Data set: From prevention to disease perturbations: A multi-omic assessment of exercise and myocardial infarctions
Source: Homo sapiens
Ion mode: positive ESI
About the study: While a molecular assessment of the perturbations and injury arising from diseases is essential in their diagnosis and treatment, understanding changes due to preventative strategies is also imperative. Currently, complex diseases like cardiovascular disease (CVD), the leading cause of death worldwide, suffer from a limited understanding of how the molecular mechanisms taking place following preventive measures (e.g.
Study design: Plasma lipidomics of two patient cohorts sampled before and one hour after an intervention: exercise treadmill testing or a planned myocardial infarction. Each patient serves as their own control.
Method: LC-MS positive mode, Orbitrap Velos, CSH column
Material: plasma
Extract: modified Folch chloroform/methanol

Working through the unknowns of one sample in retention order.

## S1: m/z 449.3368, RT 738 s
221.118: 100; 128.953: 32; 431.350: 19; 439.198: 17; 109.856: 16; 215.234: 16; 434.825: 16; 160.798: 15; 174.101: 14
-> Tentative composition C26H45N2O4+. A better scan would help confirm this.

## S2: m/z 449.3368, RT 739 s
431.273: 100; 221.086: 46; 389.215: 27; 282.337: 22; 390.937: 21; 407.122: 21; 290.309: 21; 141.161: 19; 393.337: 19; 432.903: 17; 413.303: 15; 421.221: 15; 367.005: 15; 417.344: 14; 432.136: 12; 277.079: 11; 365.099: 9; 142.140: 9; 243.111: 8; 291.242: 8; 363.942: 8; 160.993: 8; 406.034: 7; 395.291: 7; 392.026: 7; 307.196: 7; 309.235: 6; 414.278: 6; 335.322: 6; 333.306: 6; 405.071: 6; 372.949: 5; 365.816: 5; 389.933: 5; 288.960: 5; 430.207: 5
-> Tentative composition C26H45N2O4+. A better scan would help confirm this. Some main peaks are unassigned, so the spectrum may be mixed.

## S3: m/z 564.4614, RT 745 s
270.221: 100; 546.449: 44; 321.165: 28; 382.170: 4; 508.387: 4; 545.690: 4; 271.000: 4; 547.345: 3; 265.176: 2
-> Candidate ion formulas, none certain: C34H62NO5+ (score 0.93, explains 49%). Top candidate: [M+H]+ of C34H61NO5. Assuming C34H62NO5+: fragments: 546.449 C34H60NO4+, 270.221 C19H28N+.

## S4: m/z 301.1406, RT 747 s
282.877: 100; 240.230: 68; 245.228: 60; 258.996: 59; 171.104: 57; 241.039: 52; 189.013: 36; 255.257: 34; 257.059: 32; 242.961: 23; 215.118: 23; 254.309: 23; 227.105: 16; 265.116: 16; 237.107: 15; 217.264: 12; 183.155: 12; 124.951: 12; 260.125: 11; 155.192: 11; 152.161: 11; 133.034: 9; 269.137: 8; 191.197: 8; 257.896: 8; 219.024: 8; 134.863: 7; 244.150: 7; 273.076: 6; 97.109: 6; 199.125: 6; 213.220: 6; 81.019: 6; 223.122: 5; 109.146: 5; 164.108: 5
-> Tentative composition C16H22NaO4+.

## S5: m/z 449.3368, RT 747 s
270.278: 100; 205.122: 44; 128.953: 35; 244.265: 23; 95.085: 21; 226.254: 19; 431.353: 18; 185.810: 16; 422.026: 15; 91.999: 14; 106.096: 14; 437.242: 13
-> Tentative composition C26H45N2O4+. A better scan would help confirm this. Confidence 0.82.
Annotated peaks: 270.278 = C17H36NO+; 205.122 = C13H17O2+; 95.085 = C7H11+; 91.999 = C4N2O+•

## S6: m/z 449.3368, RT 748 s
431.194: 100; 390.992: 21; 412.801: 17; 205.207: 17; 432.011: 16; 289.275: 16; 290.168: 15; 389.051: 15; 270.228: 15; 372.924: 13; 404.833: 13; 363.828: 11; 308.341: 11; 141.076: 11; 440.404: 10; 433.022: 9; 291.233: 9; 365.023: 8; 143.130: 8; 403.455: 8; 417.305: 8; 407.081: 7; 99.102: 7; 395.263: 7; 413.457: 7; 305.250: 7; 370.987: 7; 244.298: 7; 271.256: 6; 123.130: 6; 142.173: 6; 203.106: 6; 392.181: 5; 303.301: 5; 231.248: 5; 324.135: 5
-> Tentative composition C26H45N2O4+. A better scan would help confirm this. Some main peaks are unassigned, so the spectrum may be mixed.

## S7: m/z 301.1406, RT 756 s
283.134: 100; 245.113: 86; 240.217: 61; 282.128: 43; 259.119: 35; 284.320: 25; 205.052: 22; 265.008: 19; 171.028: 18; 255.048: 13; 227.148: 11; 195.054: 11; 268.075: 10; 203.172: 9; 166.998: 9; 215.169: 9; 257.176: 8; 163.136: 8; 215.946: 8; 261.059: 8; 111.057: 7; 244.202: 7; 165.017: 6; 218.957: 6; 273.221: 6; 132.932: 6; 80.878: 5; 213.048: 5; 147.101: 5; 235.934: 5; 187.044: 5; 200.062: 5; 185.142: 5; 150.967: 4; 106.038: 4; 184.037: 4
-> Tentative composition C16H22NaO4+. A better scan would help confirm this.

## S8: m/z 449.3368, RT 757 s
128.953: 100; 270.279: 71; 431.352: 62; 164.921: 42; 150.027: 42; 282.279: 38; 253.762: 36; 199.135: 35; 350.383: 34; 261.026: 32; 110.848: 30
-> Tentative composition C26H45N2O4+. A better scan would help confirm this.
